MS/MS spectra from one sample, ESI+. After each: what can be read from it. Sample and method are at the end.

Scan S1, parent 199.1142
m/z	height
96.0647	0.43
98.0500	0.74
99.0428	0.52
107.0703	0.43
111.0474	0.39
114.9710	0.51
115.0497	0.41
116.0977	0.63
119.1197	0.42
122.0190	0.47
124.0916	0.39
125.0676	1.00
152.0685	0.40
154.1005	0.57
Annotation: No confident match or formula. Elutes at 2.9 min.

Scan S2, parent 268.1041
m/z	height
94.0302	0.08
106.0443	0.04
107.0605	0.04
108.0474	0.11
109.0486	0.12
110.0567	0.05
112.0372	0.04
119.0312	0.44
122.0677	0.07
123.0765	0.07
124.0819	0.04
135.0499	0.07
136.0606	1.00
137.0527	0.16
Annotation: Ion C10H14N5O4+, likely [M+H]+ of C10H13N5O4; structure open. This scan alone may not settle the call. Elutes at 2.1 min.
Peaks: 94.0302 C5H4NO+; 109.0486 C3H9O4+
Candidates for C10H13N5O4 [M+H]+, with the chance of each: Adenosine, Nc1ncnc2c1ncn2C1OC(CO)C(O)C1O (18%); 2-(hydroxymethyl)-5-(2-imino-1H-purin-9-yl)oxolane-3,4-diol, N=c1nc2c(c[nH]1)ncn2C1OC(CO)C(O)C1O (3%); other (79%)

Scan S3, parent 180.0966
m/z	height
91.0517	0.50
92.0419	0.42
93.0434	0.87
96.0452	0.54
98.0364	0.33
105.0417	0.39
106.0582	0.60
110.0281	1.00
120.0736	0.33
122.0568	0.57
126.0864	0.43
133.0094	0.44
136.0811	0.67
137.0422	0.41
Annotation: Neutral losses: C2H4O2 to 120.0736. Elutes at 2.9 min.

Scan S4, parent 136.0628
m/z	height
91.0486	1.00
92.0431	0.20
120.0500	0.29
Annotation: The ion is C5H6N5+. This scan alone may not settle the call. Some main peaks are unassigned, so the spectrum may be mixed. Elutes at 2.7 min.

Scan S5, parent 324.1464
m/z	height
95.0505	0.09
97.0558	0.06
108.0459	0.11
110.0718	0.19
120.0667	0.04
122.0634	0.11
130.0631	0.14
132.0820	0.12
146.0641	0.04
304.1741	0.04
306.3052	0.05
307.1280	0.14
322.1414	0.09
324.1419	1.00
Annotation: Fragments with one fitting formula: 95.0505 C6H7O+. Elutes at 2.1 min.

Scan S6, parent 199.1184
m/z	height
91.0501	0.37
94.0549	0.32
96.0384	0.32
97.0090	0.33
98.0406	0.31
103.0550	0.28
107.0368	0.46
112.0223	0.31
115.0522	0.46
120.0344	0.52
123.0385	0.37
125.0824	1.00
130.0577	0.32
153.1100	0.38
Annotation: No annotation. Elutes at 2.2 min.

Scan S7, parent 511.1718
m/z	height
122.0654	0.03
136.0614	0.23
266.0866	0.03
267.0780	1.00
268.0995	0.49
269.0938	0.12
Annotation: Tentative formulas, best first: C24H28N2NaO9+ (score 0.10, explains 84%). Elutes at 2.2 min.

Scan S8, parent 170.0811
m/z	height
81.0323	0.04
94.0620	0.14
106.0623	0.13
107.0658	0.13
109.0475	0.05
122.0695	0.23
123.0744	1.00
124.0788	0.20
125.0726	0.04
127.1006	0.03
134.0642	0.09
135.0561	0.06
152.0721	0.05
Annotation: The ion is C8H12NO3+. This scan alone may not settle the call. Some main peaks are unassigned, so the spectrum may be mixed. Elutes at 2.0 min.

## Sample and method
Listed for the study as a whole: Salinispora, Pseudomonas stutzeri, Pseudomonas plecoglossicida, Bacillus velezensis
Mass spectrometer: micrOTOF-Q II
Preparation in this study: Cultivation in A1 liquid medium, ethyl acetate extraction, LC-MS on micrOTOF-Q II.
Run details: material: culture extract; medium: A1 liquid medium; extract: ethyl acetate
Title: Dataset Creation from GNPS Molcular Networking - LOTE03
